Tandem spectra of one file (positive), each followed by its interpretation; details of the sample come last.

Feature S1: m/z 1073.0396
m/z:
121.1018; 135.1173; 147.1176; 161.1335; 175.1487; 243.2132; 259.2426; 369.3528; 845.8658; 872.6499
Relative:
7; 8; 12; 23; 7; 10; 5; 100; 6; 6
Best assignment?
Fragments with one fitting formula: 161.1335 C12H17+, 147.1176 C11H15+, 135.1173 C10H15+. It comes off at 12.4 min.

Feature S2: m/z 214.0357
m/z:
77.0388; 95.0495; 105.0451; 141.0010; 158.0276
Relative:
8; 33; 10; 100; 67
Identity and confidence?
Unassigned. It comes off at 12.9 min.

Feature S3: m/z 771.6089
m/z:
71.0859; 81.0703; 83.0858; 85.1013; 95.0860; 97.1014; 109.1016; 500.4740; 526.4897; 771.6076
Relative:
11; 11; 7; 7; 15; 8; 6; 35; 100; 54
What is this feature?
Best ion formula, uncertain: C53H80NaO2+. Another ion of the same compound would help confirm this. Much of the strong signal is not assigned to this ion. It comes off at 9.5 min.

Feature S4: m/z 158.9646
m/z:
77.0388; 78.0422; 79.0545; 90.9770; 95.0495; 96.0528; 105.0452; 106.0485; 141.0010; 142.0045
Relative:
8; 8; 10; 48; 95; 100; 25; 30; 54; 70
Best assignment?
Not annotated. It comes off at 12.7 min.

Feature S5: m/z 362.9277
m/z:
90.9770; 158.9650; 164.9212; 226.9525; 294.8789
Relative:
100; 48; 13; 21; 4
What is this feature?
Likely salt cluster ion: C5H5O10Na6+. It comes off at 12.9 min.

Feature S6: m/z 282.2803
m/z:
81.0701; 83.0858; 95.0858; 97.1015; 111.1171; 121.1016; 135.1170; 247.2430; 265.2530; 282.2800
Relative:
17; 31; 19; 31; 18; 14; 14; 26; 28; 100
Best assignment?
Losses from the precursor: NH3 to 265.2530, H2O + NH3 to 247.2430. A weak lead: FA 18:1 amide, C18H35NO, [M+H]+. It comes off at 12.3 min.

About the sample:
Instrument: Thermo Q Exactive Plus Orbitrap
Preparation in this study: Reversed-phase (CSH) LC-MS on a Thermo Q Exactive Plus Orbitrap, positive mode.
Study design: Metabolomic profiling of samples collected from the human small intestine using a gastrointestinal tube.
Run details: run type: pooled QC
Study: ST001794 GI tube dataset CSHpos
